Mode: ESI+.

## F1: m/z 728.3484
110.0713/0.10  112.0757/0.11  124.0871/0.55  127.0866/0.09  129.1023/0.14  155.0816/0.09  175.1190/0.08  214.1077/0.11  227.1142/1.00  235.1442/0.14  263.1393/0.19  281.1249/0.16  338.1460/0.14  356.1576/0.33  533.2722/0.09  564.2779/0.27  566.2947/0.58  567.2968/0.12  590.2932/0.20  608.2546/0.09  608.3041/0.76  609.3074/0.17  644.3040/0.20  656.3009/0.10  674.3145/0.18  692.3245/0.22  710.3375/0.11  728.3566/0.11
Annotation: Mass differences fit H2O to 710.3375, C6H10O5 to 566.2947. Low-mass fragments fit 155.0816 C7H11N2O2+, 129.1023 C6H13N2O+, 127.0866 C6H11N2O+, 124.0871 C6H10N3+, 112.0757 C6H10NO+, 110.0713 C5H8N3+. Retention time: 2.1 min.

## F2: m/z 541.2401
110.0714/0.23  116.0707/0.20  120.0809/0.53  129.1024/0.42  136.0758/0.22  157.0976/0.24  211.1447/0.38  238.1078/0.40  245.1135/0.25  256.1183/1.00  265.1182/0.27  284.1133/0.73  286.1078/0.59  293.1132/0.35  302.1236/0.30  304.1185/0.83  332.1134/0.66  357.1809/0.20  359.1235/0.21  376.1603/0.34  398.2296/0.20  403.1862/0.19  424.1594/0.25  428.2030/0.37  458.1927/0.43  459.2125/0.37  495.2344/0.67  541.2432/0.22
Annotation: Mass differences fit CH2O2 to 495.2344. Candidate ion formulas, none certain: C25H37N2O11+ (score 0.77, explains 100%). If right, neutral C25H36N2O11, [M+H]+. If C25H37N2O11+: assigned ions: 495.2344 C24H35N2O9+, 459.2125 C24H31N2O7+, 424.1594 C20H26NO9+, 403.1862 C21H27N2O6+, 376.1603 C16H26NO9+, 357.1809 C20H25N2O4+, 332.1134 C17H18NO6+, 304.1185 C16H18NO5+, 302.1236 C13H20NO7+, 293.1132 C14H17N2O5+, 286.1078 C16H16NO4+, 284.1133 C13H18NO6+, 265.1182 C13H17N2O4+, 256.1183 C12H18NO5+, 245.1135 C10H17N2O5+, 238.1078 C12H16NO4+, 211.1447 C11H19N2O2+, 157.0976 C7H13N2O2+, 136.0758 C8H10NO+, 129.1024 C6H13N2O+, 116.0707 C5H10NO2+. Retention time: 2.3 min.

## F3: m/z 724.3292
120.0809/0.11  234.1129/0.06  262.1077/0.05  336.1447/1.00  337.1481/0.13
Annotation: Likely formula C17H23NO7 ([2M+NH4]+, ion C34H50N3O14+). Another ion of the same compound would help confirm this. Retention time: 2.9 min.
Peak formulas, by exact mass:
  234.1129 C13H16NO3+
  262.1077 C14H16NO4+
  336.1447 C17H22NO6+

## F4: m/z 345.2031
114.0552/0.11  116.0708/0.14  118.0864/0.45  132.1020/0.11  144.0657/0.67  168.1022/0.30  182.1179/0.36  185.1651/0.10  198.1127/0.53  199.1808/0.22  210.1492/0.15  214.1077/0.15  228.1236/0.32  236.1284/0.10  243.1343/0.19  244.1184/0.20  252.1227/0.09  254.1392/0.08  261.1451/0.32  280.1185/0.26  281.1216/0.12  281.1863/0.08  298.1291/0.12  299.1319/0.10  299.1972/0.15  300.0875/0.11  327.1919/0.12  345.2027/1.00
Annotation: Mass differences fit H2O to 327.1919, CH2O2 to 299.1972, CH2O2 + H2O to 281.1863, C3H9NO2 to 254.1392. Candidate ion formulas, none certain: C16H29N2O6+ (score 0.76, explains 84%). If right, neutral C16H28N2O6, [M+H]+. If C16H29N2O6+: peaks explained: 327.1919 C16H27N2O5+, 299.1972 C15H27N2O4+, 281.1863 C15H25N2O3+, 261.1451 C11H21N2O5+, 254.1392 C13H20NO4+, 252.1227 C13H18NO4+, 244.1184 C11H18NO5+, 243.1343 C11H19N2O4+, 236.1284 C13H18NO3+, 228.1236 C11H18NO4+, 214.1077 C10H16NO4+, 210.1492 C12H20NO2+, 199.1808 C11H23N2O+, 198.1127 C10H16NO3+, 185.1651 C10H21N2O+, 182.1179 C10H16NO2+, 168.1022 C9H14NO2+, 144.0657 C6H10NO3+, 132.1020 C6H14NO2+, 118.0864 C5H12NO2+, 116.0708 C5H10NO2+, 114.0552 C5H8NO2+. Retention time: 3.0 min.

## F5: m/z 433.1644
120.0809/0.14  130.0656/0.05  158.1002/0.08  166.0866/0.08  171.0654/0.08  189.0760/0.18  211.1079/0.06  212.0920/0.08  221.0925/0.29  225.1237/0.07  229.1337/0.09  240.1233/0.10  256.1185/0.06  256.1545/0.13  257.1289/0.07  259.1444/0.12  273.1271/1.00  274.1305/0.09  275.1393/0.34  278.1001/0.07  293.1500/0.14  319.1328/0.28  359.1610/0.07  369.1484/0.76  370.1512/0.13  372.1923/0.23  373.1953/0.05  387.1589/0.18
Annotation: Mass differences fit CH2O2 to 387.1589, CH2O2 + H2O to 369.1484. Candidate ion formulas, none certain: C18H29N2O8S+ (score 0.86, explains 94%). If right, neutral C18H28N2O8S, [M+H]+. If C18H29N2O8S+: peaks explained: 387.1589 C17H27N2O6S+, 369.1484 C17H25N2O5S+, 319.1328 C13H23N2O5S+, 293.1500 C15H21N2O4+, 275.1393 C15H19N2O3+, 273.1271 C12H21N2O3S+, 259.1444 C15H19N2O2+, 257.1289 C15H17N2O2+, 256.1545 C13H22NO4+, 256.1185 C12H18NO5+, 240.1233 C12H18NO4+, 229.1337 C14H17N2O+, 225.1237 C11H17N2O3+, 221.0925 C11H13N2O3+, 212.0920 C10H14NO4+, 211.1079 C10H15N2O3+, 189.0760 C8H13O5+, 171.0654 C8H11O4+, 166.0866 C9H12NO2+, 158.1002 C8H16NS+, 130.0656 C9H8N+. Retention time: 3.5 min.

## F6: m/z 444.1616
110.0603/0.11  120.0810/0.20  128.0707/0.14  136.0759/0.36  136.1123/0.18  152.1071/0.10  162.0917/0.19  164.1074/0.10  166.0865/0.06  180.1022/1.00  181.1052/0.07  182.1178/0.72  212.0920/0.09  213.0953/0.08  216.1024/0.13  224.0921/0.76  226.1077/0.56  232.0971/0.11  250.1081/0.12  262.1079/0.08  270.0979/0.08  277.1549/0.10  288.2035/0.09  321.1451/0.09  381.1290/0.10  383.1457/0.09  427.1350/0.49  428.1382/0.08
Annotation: Best ion formula, uncertain: C18H26N3O10+. Retention time: 3.7 min.
Peak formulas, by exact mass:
  110.0603 C6H8NO+
  128.0707 C6H10NO2+
  136.0759 C8H10NO+
  136.1123 C9H14N+
  152.1071 C9H14NO+
  162.0917 C10H12NO+
  164.1074 C10H14NO+
  166.0865 C9H12NO2+
  180.1022 C10H14NO2+
  182.1178 C10H16NO2+
  212.0920 C10H14NO4+
  216.1024 C13H14NO2+
  224.0921 C11H14NO4+
  226.1077 C11H16NO4+
  232.0971 C13H14NO3+
  250.1081 C13H16NO4+
  262.1079 C14H16NO4+
  270.0979 C12H16NO6+
  277.1549 C15H21N2O3+
  321.1451 C16H21N2O5+
  381.1290 C17H21N2O8+
  383.1457 C17H23N2O8+
  427.1350 C18H23N2O10+

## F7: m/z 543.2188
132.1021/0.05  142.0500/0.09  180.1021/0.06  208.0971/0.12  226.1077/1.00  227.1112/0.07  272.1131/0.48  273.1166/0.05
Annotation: Best ion formula, uncertain: C24H35N2O12+. Another ion of the same compound would help confirm this. Retention time: 4.2 min.
Peak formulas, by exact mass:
  132.1021 C6H14NO2+
  142.0500 C6H8NO3+
  180.1021 C10H14NO2+
  208.0971 C11H14NO3+
  226.1077 C11H16NO4+
  272.1131 C12H18NO6+

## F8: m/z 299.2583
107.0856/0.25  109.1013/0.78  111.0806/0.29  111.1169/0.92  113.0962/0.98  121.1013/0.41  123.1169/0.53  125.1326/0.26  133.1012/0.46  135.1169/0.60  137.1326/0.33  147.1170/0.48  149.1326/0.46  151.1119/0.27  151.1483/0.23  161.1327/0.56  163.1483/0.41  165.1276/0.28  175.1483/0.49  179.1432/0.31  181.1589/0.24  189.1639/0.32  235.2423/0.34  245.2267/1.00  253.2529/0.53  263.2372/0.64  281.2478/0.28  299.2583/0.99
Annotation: Best ion formula, uncertain: C18H35O3+. A better scan would help confirm this. Retention time: 7.8 min.
Peak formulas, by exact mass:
  107.0856 C8H11+
  109.1013 C8H13+
  111.0806 C7H11O+
  111.1169 C8H15+
  113.0962 C7H13O+
  121.1013 C9H13+
  123.1169 C9H15+
  125.1326 C9H17+
  133.1012 C10H13+
  135.1169 C10H15+
  137.1326 C10H17+
  147.1170 C11H15+
  149.1326 C11H17+
  151.1119 C10H15O+
  151.1483 C11H19+
  161.1327 C12H17+
  163.1483 C12H19+
  181.1589 C12H21O+
  235.2423 C17H31+
  245.2267 C18H29+
  253.2529 C17H33O+
  263.2372 C18H31O+
  281.2478 C18H33O2+
  299.2583 C18H35O3+ precursor

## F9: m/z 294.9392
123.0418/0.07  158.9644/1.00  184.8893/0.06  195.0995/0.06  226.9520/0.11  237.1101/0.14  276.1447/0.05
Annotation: Probably not a sample metabolite as such: salt cluster ion, C4H4O8Na5+. Retention time: 10.8 min.

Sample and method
Sample origin: Bradyrhizobium sp. CF659
Acquired on: Q Exactive
Sample metadata: strain: Bradyrhizobium sp. CF659; medium: R2A; material: culture supernatant; extract: methanol-water (1:1); method: C18 reverse phase, positive mode, Q Exactive
Study: Populus trees 153 microbial isolates
Tags: Populus tree, Plant-microbiome
